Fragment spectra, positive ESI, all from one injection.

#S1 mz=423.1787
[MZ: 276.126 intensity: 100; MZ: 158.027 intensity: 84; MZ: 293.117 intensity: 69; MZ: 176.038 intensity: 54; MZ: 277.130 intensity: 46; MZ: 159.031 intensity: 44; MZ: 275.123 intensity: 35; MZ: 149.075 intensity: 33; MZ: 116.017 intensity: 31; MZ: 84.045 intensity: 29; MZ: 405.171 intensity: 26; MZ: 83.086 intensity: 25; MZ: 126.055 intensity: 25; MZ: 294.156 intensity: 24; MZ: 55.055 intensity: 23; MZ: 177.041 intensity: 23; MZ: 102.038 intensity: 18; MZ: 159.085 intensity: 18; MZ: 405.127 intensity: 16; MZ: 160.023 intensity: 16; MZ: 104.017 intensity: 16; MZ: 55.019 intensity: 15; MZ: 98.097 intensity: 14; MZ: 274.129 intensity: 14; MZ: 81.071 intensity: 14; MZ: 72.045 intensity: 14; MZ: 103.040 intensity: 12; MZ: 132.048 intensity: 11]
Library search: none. No formula scored well. Low-mass fragments fit 126.055 C6H8NO2+, 103.040 C4H7O3+, 98.097 C6H12N+, 84.045 C4H6NO+. Often a marker: 84.045 (glutamate or glutamine fragment); isomers are possible. CE 27.5.

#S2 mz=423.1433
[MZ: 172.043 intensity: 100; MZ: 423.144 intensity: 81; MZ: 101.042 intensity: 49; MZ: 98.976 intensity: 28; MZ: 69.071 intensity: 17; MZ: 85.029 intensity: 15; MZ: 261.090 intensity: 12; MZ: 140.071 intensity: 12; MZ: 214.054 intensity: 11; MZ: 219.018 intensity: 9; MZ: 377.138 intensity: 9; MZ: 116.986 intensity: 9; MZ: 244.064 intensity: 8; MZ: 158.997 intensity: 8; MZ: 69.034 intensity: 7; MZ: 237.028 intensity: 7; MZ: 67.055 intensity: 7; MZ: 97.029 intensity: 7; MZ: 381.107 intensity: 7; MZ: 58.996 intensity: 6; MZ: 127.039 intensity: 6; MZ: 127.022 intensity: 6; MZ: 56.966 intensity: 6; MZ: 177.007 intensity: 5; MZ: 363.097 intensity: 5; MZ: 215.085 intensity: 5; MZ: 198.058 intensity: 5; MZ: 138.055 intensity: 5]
Ion C16H27N2O9S+, likely [M+H]+ of C16H26N2O9S; structure open. Confidence 0.90. CE 27.5.
Peaks: 423.144 = C16H27N2O9S+ precursor; 377.138 = C15H25N2O7S+; 261.090 = C10H17N2O4S+; 244.064 = C10H14NO4S+; 219.018 = C4H11O8S+; 215.085 = C9H15N2O2S+; 214.054 = C9H12NO3S+; 198.058 = C9H12NO2S+; 172.043 = C7H10NO2S+; 158.997 = C2H7O6S+; 140.071 = C7H10NO2+; 138.055 = C7H8NO2+; 127.039 = C6H7O3+; 127.022 = C6H7OS+; 101.042 = C5H9S+; 97.029 = C5H5O2+; 85.029 = C4H5O2+; 69.071 = C5H9+; 69.034 = C4H5O+; 67.055 = C5H7+; 58.996 = C2H3S+

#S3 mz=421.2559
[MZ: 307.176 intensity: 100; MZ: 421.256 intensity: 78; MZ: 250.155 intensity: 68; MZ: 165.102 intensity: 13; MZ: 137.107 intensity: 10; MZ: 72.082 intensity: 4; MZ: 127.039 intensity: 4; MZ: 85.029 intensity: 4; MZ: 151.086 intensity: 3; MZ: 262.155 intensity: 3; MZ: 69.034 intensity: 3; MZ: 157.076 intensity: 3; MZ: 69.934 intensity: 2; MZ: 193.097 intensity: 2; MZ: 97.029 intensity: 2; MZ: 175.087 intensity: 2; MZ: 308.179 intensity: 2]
Ion C20H33N6O4+, likely [M+H]+ of C20H32N6O4; structure open. Confidence 0.71. CE 27.5.
Peaks: 421.256 = C20H33N6O4+ precursor; 307.176 = C15H23N4O3+; 250.155 = C13H20N3O2+; 165.102 = C9H13N2O+; 137.107 = C8H13N2+; 72.082 = C4H10N+

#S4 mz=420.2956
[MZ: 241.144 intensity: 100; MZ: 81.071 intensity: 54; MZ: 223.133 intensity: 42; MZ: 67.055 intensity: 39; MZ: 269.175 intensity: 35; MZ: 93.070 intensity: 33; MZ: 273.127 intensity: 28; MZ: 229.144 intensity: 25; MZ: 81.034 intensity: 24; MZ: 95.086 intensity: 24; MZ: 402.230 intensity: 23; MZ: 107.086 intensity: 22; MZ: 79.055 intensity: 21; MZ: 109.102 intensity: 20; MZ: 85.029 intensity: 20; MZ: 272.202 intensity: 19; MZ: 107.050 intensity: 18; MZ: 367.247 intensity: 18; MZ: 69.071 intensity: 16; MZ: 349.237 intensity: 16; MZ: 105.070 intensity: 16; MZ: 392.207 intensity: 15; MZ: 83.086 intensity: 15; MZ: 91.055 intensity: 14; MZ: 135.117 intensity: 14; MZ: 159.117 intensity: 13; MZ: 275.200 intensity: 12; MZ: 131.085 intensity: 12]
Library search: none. Tentative formulas, best first: C21H42NO7+ (49% of fragment height). Low-mass fragments fit 159.117 C12H15+, 135.117 C10H15+, 131.085 C10H11+, 109.102 C8H13+, 107.086 C8H11+, 107.050 C7H7O+, 105.070 C8H9+, 95.086 C7H11+, 93.070 C7H9+, 91.055 C7H7+, 83.086 C6H11+, 81.071 C6H9+. CE 27.5.

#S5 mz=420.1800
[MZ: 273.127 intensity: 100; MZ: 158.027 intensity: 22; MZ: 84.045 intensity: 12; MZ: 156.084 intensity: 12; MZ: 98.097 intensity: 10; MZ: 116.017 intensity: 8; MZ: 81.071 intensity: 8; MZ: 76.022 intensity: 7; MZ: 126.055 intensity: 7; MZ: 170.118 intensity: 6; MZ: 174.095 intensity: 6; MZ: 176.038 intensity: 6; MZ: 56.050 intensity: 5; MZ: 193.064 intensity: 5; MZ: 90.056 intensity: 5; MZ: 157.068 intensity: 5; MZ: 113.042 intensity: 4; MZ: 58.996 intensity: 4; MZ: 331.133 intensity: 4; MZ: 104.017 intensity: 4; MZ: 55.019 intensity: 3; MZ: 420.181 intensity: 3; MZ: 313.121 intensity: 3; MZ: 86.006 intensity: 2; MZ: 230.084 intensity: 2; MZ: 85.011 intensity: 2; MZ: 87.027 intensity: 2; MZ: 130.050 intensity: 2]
Ion C17H30N3O7S+, likely [M+H]+ of C17H29N3O7S; structure open. Likely class: Carboxylic acids and derivatives. Confidence 0.75. CE 27.5.
Peaks: 420.181 = C17H30N3O7S+ precursor; 273.127 = C12H21N2O3S+; 176.038 = C6H10NO3S+; 174.095 = C8H16NOS+; 170.118 = C9H16NO2+; 158.027 = C6H8NO2S+; 157.068 = C8H13OS+; 156.084 = C8H14NS+; 126.055 = C6H8NO2+; 116.017 = C4H6NOS+; 113.042 = C6H9S+; 98.097 = C6H12N+; 90.056 = C3H8NO2+; 84.045 = C4H6NO+; 81.071 = C6H9+; 76.022 = C2H6NS+; 56.050 = C3H6N+

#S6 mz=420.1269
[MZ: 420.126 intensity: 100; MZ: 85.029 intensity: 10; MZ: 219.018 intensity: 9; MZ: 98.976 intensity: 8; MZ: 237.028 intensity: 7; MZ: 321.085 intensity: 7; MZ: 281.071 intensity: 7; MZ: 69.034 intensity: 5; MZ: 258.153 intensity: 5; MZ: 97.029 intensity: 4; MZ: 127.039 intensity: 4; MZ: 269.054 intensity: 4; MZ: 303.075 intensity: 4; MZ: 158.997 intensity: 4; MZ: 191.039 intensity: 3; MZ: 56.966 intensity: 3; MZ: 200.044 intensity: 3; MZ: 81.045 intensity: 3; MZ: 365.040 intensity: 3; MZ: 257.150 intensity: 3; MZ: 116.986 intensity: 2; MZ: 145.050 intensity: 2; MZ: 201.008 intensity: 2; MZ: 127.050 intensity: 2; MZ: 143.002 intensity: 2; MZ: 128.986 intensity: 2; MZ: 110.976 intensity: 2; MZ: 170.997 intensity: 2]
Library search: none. No formula scored well. Low-mass fragments fit 145.050 C6H9O4+, 127.050 C5H7N2O2+, 127.039 C6H7O3+, 97.029 C5H5O2+, 85.029 C4H5O2+, 81.045 C4H5N2+. CE 27.5.

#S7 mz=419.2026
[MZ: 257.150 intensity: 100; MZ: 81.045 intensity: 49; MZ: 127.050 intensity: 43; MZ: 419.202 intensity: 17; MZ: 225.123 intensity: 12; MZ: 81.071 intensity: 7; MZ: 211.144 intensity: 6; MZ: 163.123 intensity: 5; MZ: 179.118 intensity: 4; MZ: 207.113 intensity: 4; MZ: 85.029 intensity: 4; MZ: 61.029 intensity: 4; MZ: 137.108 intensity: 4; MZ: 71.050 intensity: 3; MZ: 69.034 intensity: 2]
Ion C18H31N2O9+, likely [M+H]+ of C18H30N2O9; structure open. Confidence 0.84. CE 27.5.
Peaks: 419.202 = C18H31N2O9+ precursor; 257.150 = C12H21N2O4+; 225.123 = C11H17N2O3+; 211.144 = C11H19N2O2+; 207.113 = C11H15N2O2+; 179.118 = C10H15N2O+; 163.123 = C10H15N2+; 127.050 = C5H7N2O2+; 81.071 = C6H9+; 81.045 = C4H5N2+

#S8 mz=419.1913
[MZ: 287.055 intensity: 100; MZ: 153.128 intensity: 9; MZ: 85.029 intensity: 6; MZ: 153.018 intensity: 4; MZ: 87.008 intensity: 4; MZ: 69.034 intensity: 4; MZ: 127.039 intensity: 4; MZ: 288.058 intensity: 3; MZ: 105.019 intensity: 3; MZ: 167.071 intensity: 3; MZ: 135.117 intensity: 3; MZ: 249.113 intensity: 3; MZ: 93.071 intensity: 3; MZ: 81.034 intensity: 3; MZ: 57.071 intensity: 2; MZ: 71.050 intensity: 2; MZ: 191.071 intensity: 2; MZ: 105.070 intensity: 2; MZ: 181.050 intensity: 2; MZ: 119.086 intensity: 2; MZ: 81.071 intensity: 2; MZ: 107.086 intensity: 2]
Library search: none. No formula scored well. Low-mass fragments fit 153.128 C10H17O+, 85.029 C4H5O2+. CE 27.5.

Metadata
Species named by the depositors: Robinia pseudoacacia
Mass spectrometer: Q Exactive
Data set: Reference metabolome of Robinia pseudoacacia, several tissues, redundant spectra removed
